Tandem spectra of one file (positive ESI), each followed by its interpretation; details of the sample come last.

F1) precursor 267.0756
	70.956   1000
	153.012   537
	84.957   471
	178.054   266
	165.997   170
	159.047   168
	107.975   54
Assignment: Tentative composition C10H16N2NaO3S+. A better scan would help confirm this. It comes off at 25 s.
Peak formulas, by exact mass: m/z 70.956 NaOS+ (loss of C10H16N2O2); m/z 107.975 CH2NO3S+ (loss of C9H14NNa); m/z 153.012 C6H5N2OS+ (loss of C4H11NaO2); m/z 159.047 C7H11O2S+ (loss of C3H5N2NaO); m/z 165.997 C7H4NO2S+ (loss of C3H12NNaO); m/z 178.054 C6H12NO3S+ (loss of C4H4NNa)
Structure candidates for C10H16N2O3S [M+Na]+, most likely first: Cyclo(L-Pro-OMet), C[S+]([O-])CCC1NC(=O)C2CCCN2C1=O, p=0.26; other, p=0.74

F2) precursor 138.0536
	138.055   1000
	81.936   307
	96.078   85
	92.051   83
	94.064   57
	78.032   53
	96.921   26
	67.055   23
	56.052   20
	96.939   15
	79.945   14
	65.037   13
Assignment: The ion is C7H8NO2+. A better scan would help confirm this. It comes off at 16 s.

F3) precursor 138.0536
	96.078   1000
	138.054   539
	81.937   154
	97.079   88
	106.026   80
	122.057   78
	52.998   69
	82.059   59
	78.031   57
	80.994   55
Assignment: The ion is C7H8NO2+. A better scan would help confirm this. Much of the strong signal is not assigned to this ion. It comes off at 18 s.

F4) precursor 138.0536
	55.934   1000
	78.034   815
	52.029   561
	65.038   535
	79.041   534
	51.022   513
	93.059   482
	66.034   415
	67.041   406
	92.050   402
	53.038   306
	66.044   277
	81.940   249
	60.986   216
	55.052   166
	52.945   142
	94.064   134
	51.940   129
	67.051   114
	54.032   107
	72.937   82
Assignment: The ion is C7H8NO2+. Likely class: Pyridines and derivatives. It comes off at 13 s.
Peak formulas, by exact mass: m/z 51.022 C4H3+ (loss of C3H5NO2); m/z 53.038 C4H5+ (loss of C3H3NO2); m/z 65.038 C5H5+ (loss of C2H3NO2); m/z 66.034 C4H4N+ (loss of C3H4O2); m/z 78.034 C5H4N+ (loss of C2H4O2); m/z 92.050 C6H6N+ (loss of CH2O2)

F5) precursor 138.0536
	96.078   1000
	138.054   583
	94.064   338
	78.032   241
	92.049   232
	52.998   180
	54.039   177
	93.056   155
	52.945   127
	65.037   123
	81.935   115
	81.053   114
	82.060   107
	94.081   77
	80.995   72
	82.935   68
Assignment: The ion is C7H8NO2+. A better scan would help confirm this. Much of the strong signal is not assigned to this ion. It comes off at 19 s.

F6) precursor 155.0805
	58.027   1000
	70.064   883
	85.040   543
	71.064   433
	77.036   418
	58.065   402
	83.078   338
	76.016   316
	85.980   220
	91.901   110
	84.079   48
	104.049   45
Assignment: C7H11N2O2+; most likely C7H10N2O2 as [M+H]+. No structure assigned. It comes off at 27 s.
Peak formulas, by exact mass: m/z 58.027 C2H4NO+ (loss of C5H7NO); m/z 58.065 C3H8N+ (loss of C4H3NO2); m/z 70.064 C4H8N+ (loss of C3H3NO2); m/z 85.040 C3H5N2O+ (loss of C4H6O)

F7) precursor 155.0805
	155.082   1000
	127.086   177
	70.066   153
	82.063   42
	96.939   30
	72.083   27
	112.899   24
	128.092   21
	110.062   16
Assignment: [M+H]+ of C7H10N2O2; probably Cyclo-prolylglycine, O=C1NCC(=O)N2CCCC12 or a near isomer. Likely class: Carboxylic acids and derivatives. A better scan would help confirm this. It comes off at 25 s.
Peak formulas, by exact mass: m/z 70.066 C4H8N+ (loss of C3H3NO2); m/z 127.086 C6H11N2O+ (loss of CO); m/z 155.082 C7H11N2O2+ precursor
Structure candidates for C7H10N2O2 [M+H]+, most likely first: Cyclo-prolylglycine, O=C1NCC(=O)N2CCCC12, p=0.86; other, p=0.14

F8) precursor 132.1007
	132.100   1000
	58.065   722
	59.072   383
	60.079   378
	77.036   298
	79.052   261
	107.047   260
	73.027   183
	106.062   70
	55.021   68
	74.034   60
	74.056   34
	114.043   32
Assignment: C6H14NO2+; most likely C6H13NO2 as [M+H]+. No structure assigned. It comes off at 18 s.
Peak formulas, by exact mass: m/z 58.065 C3H8N+ (loss of C3H6O2); m/z 60.079 C3H10N+ (loss of C3H4O2); m/z 73.027 C3H5O2+ (loss of C3H9N); m/z 79.052 C6H7+ (loss of 2 H2O + NH3); m/z 132.100 C6H14NO2+ precursor
Structure candidates for C6H13NO2 [M+H]+, most likely first: Beta-alanine betaine, C[N+](C)(C)CCC(=O)[O-], p=0.55; other, p=0.45

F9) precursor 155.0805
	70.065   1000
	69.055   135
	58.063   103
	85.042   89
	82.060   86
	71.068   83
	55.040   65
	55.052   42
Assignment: C7H11N2O2+; most likely C7H10N2O2 as [M+H]+. No structure assigned. Likely class: Carboxylic acids and derivatives. A better scan would help confirm this. It comes off at 25 s.
Peak formulas, by exact mass: m/z 70.065 C4H8N+ (loss of C3H3NO2)
Structure candidates for C7H10N2O2 [M+H]+, most likely first: Cyclo-prolylglycine, O=C1NCC(=O)N2CCCC12, p=0.43; 6,7,8,8a-tetrahydro-4H-pyrrolo[1,2-a]pyrazine-1,3-dione, O=C1CN2CCCC2C(=O)N1, p=0.20; other, p=0.37

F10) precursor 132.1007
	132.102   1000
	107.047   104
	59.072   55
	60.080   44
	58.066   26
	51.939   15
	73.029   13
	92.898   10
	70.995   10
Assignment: C6H14NO2+; most likely C6H13NO2 as [M+H]+. No structure assigned. It comes off at 10 s.
Peak formulas, by exact mass: m/z 58.066 C3H8N+ (loss of C3H6O2); m/z 60.080 C3H10N+ (loss of C3H4O2); m/z 73.029 C3H5O2+ (loss of C3H9N); m/z 132.102 C6H14NO2+ precursor

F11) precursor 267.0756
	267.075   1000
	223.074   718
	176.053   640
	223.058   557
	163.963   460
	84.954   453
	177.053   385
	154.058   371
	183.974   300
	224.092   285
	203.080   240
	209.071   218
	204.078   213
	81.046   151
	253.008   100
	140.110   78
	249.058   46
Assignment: Tentative composition C10H16N2NaO3S+. A better scan would help confirm this. It comes off at 25 s.

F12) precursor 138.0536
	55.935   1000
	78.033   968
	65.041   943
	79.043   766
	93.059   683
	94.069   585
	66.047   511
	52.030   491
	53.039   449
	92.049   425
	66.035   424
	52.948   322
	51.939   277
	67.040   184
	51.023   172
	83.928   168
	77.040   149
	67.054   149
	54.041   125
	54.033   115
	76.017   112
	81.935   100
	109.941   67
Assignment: The ion is C7H8NO2+. Likely class: Pyridines and derivatives. It comes off at 7 s.
Peak formulas, by exact mass: m/z 51.023 C4H3+ (loss of C3H5NO2); m/z 53.039 C4H5+ (loss of C3H3NO2); m/z 66.035 C4H4N+ (loss of C3H4O2); m/z 77.040 C6H5+ (loss of CH3NO2); m/z 78.033 C5H4N+ (loss of C2H4O2); m/z 92.049 C6H6N+ (loss of CH2O2)

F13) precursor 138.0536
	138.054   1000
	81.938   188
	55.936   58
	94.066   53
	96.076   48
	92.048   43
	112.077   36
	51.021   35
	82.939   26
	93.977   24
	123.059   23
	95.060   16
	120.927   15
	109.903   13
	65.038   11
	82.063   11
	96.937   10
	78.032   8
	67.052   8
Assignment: Tentative composition C7H8NO2+. It comes off at 6 s.

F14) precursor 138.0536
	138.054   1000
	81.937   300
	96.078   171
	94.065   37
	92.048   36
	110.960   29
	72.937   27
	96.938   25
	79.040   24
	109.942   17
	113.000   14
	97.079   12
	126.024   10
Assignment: The ion is C7H8NO2+. A better scan would help confirm this. It comes off at 12 s.

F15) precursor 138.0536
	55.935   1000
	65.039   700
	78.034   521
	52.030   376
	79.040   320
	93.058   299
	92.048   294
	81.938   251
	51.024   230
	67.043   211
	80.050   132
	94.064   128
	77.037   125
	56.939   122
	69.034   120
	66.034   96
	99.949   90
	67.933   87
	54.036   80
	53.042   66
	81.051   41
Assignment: The ion is C7H8NO2+. Likely class: Pyridines and derivatives. It comes off at 17 s.
Peak formulas, by exact mass: m/z 51.024 C4H3+ (loss of C3H5NO2); m/z 65.039 C5H5+ (loss of C2H3NO2); m/z 66.034 C4H4N+ (loss of C3H4O2); m/z 69.034 C4H5O+ (loss of C3H3NO); m/z 77.037 C6H5+ (loss of CH3NO2); m/z 78.034 C5H4N+ (loss of C2H4O2); m/z 80.050 C5H6N+ (loss of C2H2O2); m/z 92.048 C6H6N+ (loss of CH2O2)

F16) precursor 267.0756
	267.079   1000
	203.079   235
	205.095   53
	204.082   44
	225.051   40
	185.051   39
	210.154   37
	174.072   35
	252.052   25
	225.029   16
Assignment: Tentative composition C10H16N2NaO3S+. A better scan would help confirm this. It comes off at 25 s.
Peak formulas, by exact mass: m/z 203.079 C9H12N2NaO2+ (loss of CH4OS); m/z 205.095 C9H14N2NaO2+ (loss of CH2OS); m/z 225.029 C7H10N2NaO3S+ (loss of C3H6); m/z 267.079 C10H16N2NaO3S+ precursor
Structure candidates for C10H16N2O3S [M+Na]+, most likely first: Cyclo(L-Pro-OMet), C[S+]([O-])CCC1NC(=O)C2CCCN2C1=O, p=0.26; other, p=0.74

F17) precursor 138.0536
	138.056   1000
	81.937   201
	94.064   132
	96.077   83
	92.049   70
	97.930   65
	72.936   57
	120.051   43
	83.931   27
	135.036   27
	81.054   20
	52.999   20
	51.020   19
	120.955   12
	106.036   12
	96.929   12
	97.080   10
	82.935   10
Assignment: The ion is C7H8NO2+. A better scan would help confirm this. It comes off at 14 s.

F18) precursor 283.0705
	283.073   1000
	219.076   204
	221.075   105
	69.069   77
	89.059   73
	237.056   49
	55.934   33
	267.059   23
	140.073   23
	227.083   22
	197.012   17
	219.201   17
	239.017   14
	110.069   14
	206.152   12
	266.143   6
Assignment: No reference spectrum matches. No confident formula. Fragments with one fitting formula: 89.059 C4H9O2+, 69.069 C5H9+. It comes off at 24 s.

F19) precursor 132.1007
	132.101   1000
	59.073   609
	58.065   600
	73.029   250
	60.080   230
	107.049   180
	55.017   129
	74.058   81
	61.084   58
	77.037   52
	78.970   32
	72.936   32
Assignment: C6H14NO2+; most likely C6H13NO2 as [M+H]+. No structure assigned. It comes off at 12 s.
Peak formulas, by exact mass: m/z 55.017 C3H3O+ (loss of C3H11NO); m/z 58.065 C3H8N+ (loss of C3H6O2); m/z 60.080 C3H10N+ (loss of C3H4O2); m/z 73.029 C3H5O2+ (loss of C3H9N); m/z 132.101 C6H14NO2+ precursor
Structure candidates for C6H13NO2 [M+H]+, most likely first: Beta-alanine betaine, C[N+](C)(C)CCC(=O)[O-], p=0.55; other, p=0.45

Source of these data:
Sample origin: Antarctic bacteria
Instrument: Agilent QTOF
This injection: medium: M1; treatment: untreated control
Data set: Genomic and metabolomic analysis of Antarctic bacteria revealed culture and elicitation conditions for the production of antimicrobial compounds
Tags: Metabolome, Antarctic, Bacteria
